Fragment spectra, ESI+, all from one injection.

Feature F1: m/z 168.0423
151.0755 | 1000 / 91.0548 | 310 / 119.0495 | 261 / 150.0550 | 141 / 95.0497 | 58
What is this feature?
Small ions: 95.0497 C6H7O+, 91.0548 C7H7+. CE 27.5.

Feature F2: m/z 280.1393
101.0602 | 1000 <C5H9O2+> / 147.0442 | 961 <C9H7O2+> / 83.0499 | 660 <C5H7O+> / 149.0235 | 313 <C8H5O3+> / 119.0494 | 281 <C8H7O+> / 150.0269 | 272 / 85.0291 | 109 <C4H5O2+> / 91.0548 | 102 <C7H7+> / 245.1033 | 80 <C11H17O6+> / 55.0551 | 64 <C4H7+> / 72.0816 | 63 / 70.0659 | 59 / 86.0971 | 59 / 59.0500 | 57 <C3H7O+>
Which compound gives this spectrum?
[M+NH4]+ of C11H18O7; a weak lead is CC(C)=CC(=O)OC1OC(CO)C(O)C(O)C1O or something close to it. CE 27.5.
Structure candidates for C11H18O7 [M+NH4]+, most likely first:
- CC(C)=CC(=O)OC1OC(CO)C(O)C(O)C1O (0.18)
- other (0.82)

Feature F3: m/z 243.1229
181.0860 | 1000 <C10H13O3+> / 148.0520 | 127 <C9H8O2+•> / 70.0660 | 69 / 195.1018 | 56 <C11H15O3+> / 207.1017 | 46 <C12H15O3+>
Which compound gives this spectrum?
Tentatively COc1cc(CC(O)CO)cc(OC)c1OC (C12H18O5, [M+H]+). CE 27.5.
Structure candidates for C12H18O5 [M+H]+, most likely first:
- COc1cc(CC(O)CO)cc(OC)c1OC (0.60)
- other (0.40)

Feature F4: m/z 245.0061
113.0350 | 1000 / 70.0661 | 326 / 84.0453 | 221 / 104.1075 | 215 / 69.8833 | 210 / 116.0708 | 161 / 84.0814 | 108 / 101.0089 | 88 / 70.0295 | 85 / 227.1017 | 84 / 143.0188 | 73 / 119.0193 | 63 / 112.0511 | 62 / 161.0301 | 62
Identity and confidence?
Small ions: 113.0350 C4H5N2O2+, 70.0295 C3H4NO+. CE 27.5.

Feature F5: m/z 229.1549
229.1548 | 1000 <precursor> / 70.0660 | 306 <C4H8N+> / 142.0864 | 284 <C7H12NO2+> / 60.0817 | 62 <C3H10N+> / 58.0660 | 40 <C3H8N+> / 124.0761 | 32 <C7H10NO+> / 114.0553 | 30 <C5H8NO2+> / 170.0814 | 17 <C8H12NO3+> / 114.0917 | 14 <C6H12NO+> / 116.0709 | 14 <C5H10NO2+> / 119.0194 | 14 / 101.0087 | 13
What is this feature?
Tentatively Tmap, CC(C(=O)N1CCCC1C(=O)[O-])[N+](C)(C)C (C11H21N2O3, [M]+). Class: Carboxylic acids and derivatives. CE 27.5.
Structure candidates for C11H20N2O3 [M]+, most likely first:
- Tmap, CC(C(=O)N1CCCC1C(=O)[O-])[N+](C)(C)C (0.70)
- other (0.30)

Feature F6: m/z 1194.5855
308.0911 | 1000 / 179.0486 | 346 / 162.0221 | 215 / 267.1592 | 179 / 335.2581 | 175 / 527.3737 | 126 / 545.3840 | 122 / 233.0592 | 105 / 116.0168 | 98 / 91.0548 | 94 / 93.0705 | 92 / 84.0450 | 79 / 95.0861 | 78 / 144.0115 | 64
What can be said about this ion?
Small ions: 95.0861 C7H11+, 93.0705 C7H9+, 91.0548 C7H7+, 84.0450 C4H6NO+. CE 27.5.

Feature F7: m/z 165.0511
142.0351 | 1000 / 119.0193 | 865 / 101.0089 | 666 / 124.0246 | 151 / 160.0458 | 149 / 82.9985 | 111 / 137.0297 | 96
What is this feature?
Reads as magnesium adduct ion (MgC6H9N2O2+). CE 27.5.

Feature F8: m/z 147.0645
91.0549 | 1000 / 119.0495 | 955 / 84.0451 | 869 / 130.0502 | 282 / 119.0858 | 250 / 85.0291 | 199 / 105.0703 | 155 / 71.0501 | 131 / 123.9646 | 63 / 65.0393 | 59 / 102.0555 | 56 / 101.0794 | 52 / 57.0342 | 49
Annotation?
Ion formula probably C6H11O4+. The call may need more than this one scan. Much of the strong signal is not assigned to this ion. CE 27.5.

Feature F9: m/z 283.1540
227.1279 | 1000 <C12H19O4+> / 163.1119 | 505 <C11H15O+> / 283.1540 | 399 <precursor> / 135.1170 | 390 <C10H15+> / 95.0861 | 305 <C7H11+> / 93.0705 | 298 <C7H9+> / 79.0550 | 229 <C6H7+> / 145.1013 | 217 <C11H13+> / 107.0860 | 211 <C8H11+> / 67.0551 | 153 <C5H7+> / 81.0706 | 141 <C6H9+> / 181.1224 | 122 <C11H17O2+> / 57.0344 | 104 <C3H5O+> / 121.1016 | 103 <C9H13+>
Annotation?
Ion C15H23O5+, likely [M+H]+ of C15H22O5; structure open. CE 27.5.

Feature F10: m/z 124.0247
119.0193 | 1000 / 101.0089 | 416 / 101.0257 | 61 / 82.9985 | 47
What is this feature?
Reads as magnesium adduct ion (MgC4H6NO2+). CE 27.5.

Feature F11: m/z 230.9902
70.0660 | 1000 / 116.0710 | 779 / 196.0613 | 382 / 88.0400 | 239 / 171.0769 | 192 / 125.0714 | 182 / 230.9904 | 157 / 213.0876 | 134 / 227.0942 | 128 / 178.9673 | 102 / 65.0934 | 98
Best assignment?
No confident match or formula. CE 27.5.

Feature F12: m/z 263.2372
81.0707 | 1000 <C6H9+> / 263.2373 | 867 <precursor> / 95.0862 | 844 <C7H11+> / 67.0551 | 785 <C5H7+> / 109.1017 | 422 <C8H13+> / 245.2268 | 356 <C18H29+> / 93.0706 | 245 <C7H9+> / 123.1172 | 207 <C9H15+> / 79.0550 | 204 <C6H7+> / 121.1016 | 169 <C9H13+> / 91.0549 | 156 <C7H7+> / 133.1015 | 156 <C10H13+> / 69.0708 | 154 <C5H9+> / 107.0860 | 150 <C8H11+>
Which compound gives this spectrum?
Composition C18H31O+; not identified further. Class: Fatty Acyls. CE 27.5.

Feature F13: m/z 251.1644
98.9847 | 1000 / 251.1645 | 641 <precursor> / 71.0500 | 532 <C4H7O+> / 163.1119 | 329 <C11H15O+> / 125.0600 | 289 <C7H9O2+> / 181.1225 | 163 <C11H17O2+> / 233.1539 | 141 <C15H21O2+> / 121.1015 | 123 <C9H13+> / 95.0497 | 117 <C6H7O+> / 83.0498 | 108 <C5H7O+> / 97.0653 | 83 <C6H9O+> / 149.0961 | 76 <C10H13O+> / 81.0707 | 70 <C6H9+> / 107.0861 | 69 <C8H11+>
What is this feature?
Ion C15H23O3+, likely [M+H]+ of C15H22O3; structure open. CE 27.5.

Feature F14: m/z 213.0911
119.0494 | 1000 <C8H7O+> / 91.0548 | 764 <C7H7+> / 167.0707 | 462 / 107.0496 | 302 <C7H7O+> / 213.0914 | 268 <precursor> / 171.0290 | 135 / 163.0755 | 129 <C10H11O2+> / 85.0291 | 105 <C4H5O2+> / 195.1019 | 104 / 67.0186 | 87 <C4H3O+> / 120.0574 | 79 / 167.0856 | 79 <C13H11+> / 135.0806 | 73 / 195.0810 | 66 <C14H11O+>
Annotation?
Tentatively stilbene-4,4'-diol, Oc1ccc(C=Cc2ccc(O)cc2)cc1 (C14H12O2, [M+H]+). CE 27.5.
Structure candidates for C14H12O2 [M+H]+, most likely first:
- stilbene-4,4'-diol, Oc1ccc(C=Cc2ccc(O)cc2)cc1 (0.52)
- 3-[(E)-2-(4-hydroxyphenyl)ethenyl]phenol, Oc1ccc(C=Cc2cccc(O)c2)cc1 (0.05)
- other (0.43)

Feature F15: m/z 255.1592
135.1170 | 1000 <C10H15+> / 255.1583 | 834 <precursor> / 67.0551 | 789 <C5H7+> / 79.0550 | 763 <C6H7+> / 93.0705 | 712 <C7H9+> / 57.0344 | 471 <C3H5O+> / 107.0861 | 467 <C8H11+> / 81.0706 | 371 <C6H9+> / 98.9847 | 320 / 91.0549 | 269 <C7H7+> / 55.0551 | 257 <C4H7+> / 69.0708 | 244 <C5H9+> / 97.0654 | 228 <C6H9O+> / 83.0498 | 222 <C5H7O+>
What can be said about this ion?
Ion C14H23O4+, likely [M+H]+ of C14H22O4; structure open. CE 27.5.

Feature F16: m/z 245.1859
86.0971 | 1000 <C5H12N+> / 69.0707 | 97 <C5H9+> / 245.1861 | 61 <precursor> / 142.0323 | 57
Which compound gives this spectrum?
[M+H]+ of C12H24N2O3; a weak lead is H-Leu-Ile-OH, CCC(C)C(NC(=O)C(N)CC(C)C)C(=O)O or something close to it. CE 27.5.
Structure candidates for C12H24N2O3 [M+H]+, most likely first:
- Isoleucylisoleucine, CCC(C)C(N)C(=O)NC(C(=O)O)C(C)CC (0.06)
- Leucylleucine, CC(C)CC(N)C(=O)NC(CC(C)C)C(=O)O (0.05)
- H-Leu-Ile-OH, CCC(C)C(NC(=O)C(N)CC(C)C)C(=O)O (0.05)
- H-Ile-Leu-OH, CCC(C)C(N)C(=O)NC(CC(C)C)C(=O)O (0.04)
- other (0.80)

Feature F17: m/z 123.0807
123.0807 | 1000 <precursor> / 95.0497 | 212 <C6H7O+> / 67.0551 | 167 <C5H7+> / 81.0706 | 146 <C6H9+> / 80.0502 | 130 / 95.0861 | 112 <C7H11+> / 96.0450 | 53 / 79.0549 | 39 <C6H7+> / 105.0703 | 35 <C8H9+> / 93.0705 | 31 <C7H9+> / 55.0551 | 30 <C4H7+> / 108.0575 | 29 <C7H8O+•> / 100.0249 | 28 / 53.0394 | 25 <C4H5+>
Which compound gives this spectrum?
Ion C8H11O+, likely [M+H]+ of C8H10O; structure open. CE 27.5.
Structure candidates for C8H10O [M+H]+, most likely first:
- 4-Ethylphenol, CCc1ccc(O)cc1 (0.06)
- 2-Phenylethanol, OCCc1ccccc1 (0.03)
- 2-Ethylphenol, CCc1ccccc1O (0.03)
- other (0.88)

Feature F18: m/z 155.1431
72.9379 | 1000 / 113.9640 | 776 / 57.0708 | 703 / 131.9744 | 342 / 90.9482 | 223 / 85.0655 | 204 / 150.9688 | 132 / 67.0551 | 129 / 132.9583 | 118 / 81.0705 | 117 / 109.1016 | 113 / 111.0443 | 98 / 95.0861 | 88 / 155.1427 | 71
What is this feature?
Ion C10H19O+, likely [M+H]+ of C10H18O; structure open. Much of the strong signal is not assigned to this ion. CE 27.5.

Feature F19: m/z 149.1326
121.0287 | 1000 / 93.0704 | 804 <C7H9+> / 65.0394 | 721 <C5H5+> / 107.0859 | 689 <C8H11+> / 121.1014 | 583 <C9H13+> / 149.1326 | 538 <precursor> / 91.0548 | 322 <C7H7+> / 69.0707 | 252 <C5H9+> / 121.0398 | 232 / 79.0550 | 221 <C6H7+> / 81.0707 | 218 <C6H9+> / 105.0703 | 155 <C8H9+> / 131.0855 | 140 / 93.0339 | 131
Best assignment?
Composition C11H17+; not identified further. CE 27.5.

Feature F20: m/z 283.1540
227.1278 | 1000 <C12H19O4+> / 283.1537 | 973 <precursor> / 163.1119 | 617 <C11H15O+> / 135.1169 | 570 <C10H15+> / 93.0705 | 500 <C7H9+> / 79.0550 | 431 <C6H7+> / 145.1012 | 391 <C11H13+> / 95.0861 | 381 <C7H11+> / 107.0860 | 370 <C8H11+> / 67.0551 | 358 <C5H7+> / 255.1594 | 284 <C14H23O4+> / 81.0705 | 275 <C6H9+> / 121.1014 | 210 <C9H13+> / 91.0549 | 185 <C7H7+>
Best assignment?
Ion C15H23O5+, likely [M+H]+ of C15H22O5; structure open. CE 27.5.

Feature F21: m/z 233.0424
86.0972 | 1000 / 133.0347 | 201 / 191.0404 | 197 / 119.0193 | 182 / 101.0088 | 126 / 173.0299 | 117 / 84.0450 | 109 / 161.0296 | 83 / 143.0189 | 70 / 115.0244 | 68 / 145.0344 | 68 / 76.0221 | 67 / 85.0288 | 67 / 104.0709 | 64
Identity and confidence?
Small ions: 104.0709 C4H10NO2+, 85.0288 C4H5O2+, 84.0450 C4H6NO+. CE 27.5.

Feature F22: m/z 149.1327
121.0287 | 1000 / 65.0394 | 725 <C5H5+> / 93.0705 | 564 <C7H9+> / 81.0706 | 512 <C6H9+> / 149.1328 | 429 <precursor> / 107.0860 | 427 <C8H11+> / 67.0550 | 386 <C5H7+> / 79.0549 | 327 <C6H7+> / 121.0398 | 263 / 121.1013 | 166 <C9H13+> / 91.0546 | 156 <C7H7+> / 93.0341 | 152 / 69.0707 | 111 <C5H9+> / 95.0862 | 104 <C7H11+>
What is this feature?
Composition C11H17+; not identified further. CE 27.5.

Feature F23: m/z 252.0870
120.0811 | 1000 <C8H10N+ phenylalanine immonium> / 206.0814 | 675 <C11H12NO3+> / 188.0708 | 199 <C11H10NO2+> / 146.0602 | 176 <C9H8NO+> / 118.0654 | 94 <C8H8N+> / 103.0547 | 61 <C8H7+> / 107.0498 | 41 <C7H7O+>
Best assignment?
[M+H]+ of C12H13NO5, probably n-carboxyacetyl-d-phenylalanine, O=C(O)CC(=O)NC(Cc1ccccc1)C(=O)O. CE 27.5.
Structure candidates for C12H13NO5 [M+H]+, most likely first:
- n-carboxyacetyl-d-phenylalanine, O=C(O)CC(=O)NC(Cc1ccccc1)C(=O)O (0.75)
- other (0.25)

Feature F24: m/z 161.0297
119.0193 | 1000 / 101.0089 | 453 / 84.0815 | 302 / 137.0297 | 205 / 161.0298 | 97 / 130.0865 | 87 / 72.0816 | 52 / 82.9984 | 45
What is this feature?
Reads as magnesium adduct ion (MgC4H9O5+). CE 27.5.

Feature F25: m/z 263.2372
81.0707 | 1000 <C6H9+> / 67.0551 | 820 <C5H7+> / 95.0862 | 815 <C7H11+> / 263.2374 | 775 <precursor> / 109.1017 | 395 <C8H13+> / 245.2267 | 344 <C18H29+> / 93.0705 | 224 <C7H9+> / 79.0550 | 206 <C6H7+> / 123.1173 | 173 <C9H15+> / 91.0549 | 165 <C7H7+> / 69.0708 | 160 <C5H9+> / 121.1015 | 156 <C9H13+> / 55.0551 | 151 <C4H7+> / 133.1014 | 144 <C10H13+>
Best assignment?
Composition C18H31O+; not identified further. CE 27.5.

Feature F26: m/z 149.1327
121.0288 | 1000 / 65.0395 | 705 <C5H5+> / 93.0705 | 505 <C7H9+> / 107.0860 | 415 <C8H11+> / 121.0398 | 285 / 79.0550 | 254 <C6H7+> / 149.1328 | 215 <precursor> / 91.0550 | 188 <C7H7+> / 81.0705 | 183 <C6H9+> / 93.0340 | 171 / 121.1016 | 163 <C9H13+> / 69.0707 | 107 <C5H9+> / 105.0702 | 83 <C8H9+> / 111.0444 | 68
Which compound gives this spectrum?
Composition C11H17+; not identified further. CE 27.5.

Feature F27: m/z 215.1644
95.0861 | 1000 <C7H11+> / 161.1326 | 776 <C12H17+> / 81.0706 | 727 <C6H9+> / 119.0859 | 354 <C9H11+> / 179.1431 | 327 <C12H19O+> / 67.0551 | 321 <C5H7+> / 69.0707 | 273 <C5H9+> / 55.0551 | 265 <C4H7+> / 133.1014 | 244 <C10H13+> / 97.0653 | 241 <C6H9O+> / 105.0704 | 227 <C8H9+> / 83.0863 | 222 <C6H11+> / 85.0654 | 206 <C5H9O+> / 93.0704 | 185 <C7H9+>
Identity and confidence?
Ion C12H23O3+, likely [M+H]+ of C12H22O3; structure open. CE 27.5.

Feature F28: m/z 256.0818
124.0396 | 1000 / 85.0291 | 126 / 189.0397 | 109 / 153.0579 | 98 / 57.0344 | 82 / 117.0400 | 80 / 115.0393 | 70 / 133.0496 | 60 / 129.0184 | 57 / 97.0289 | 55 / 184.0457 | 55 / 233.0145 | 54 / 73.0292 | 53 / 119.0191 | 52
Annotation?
Precursor loses C5H8O4 to 124.0396. Small ions: 124.0396 C6H6NO2+, 115.0393 C5H7O3+, 97.0289 C5H5O2+, 85.0291 C4H5O2+, 73.0292 C3H5O2+. Ranked ion formulas (unconfirmed): C11H14NO6+ 0.50. CE 27.5.

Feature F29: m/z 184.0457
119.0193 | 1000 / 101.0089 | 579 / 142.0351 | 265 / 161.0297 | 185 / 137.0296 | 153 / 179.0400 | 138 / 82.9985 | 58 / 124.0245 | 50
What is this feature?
Reads as magnesium adduct ion (MgC6H10NO4+). CE 27.5.

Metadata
Species named by the depositors: Pleuropterus multiflorus
Mass spectrometer: Q Exactive
Data set: Reference metabolome of Pleuropterus multiflorus, several tissues, redundant spectra removed
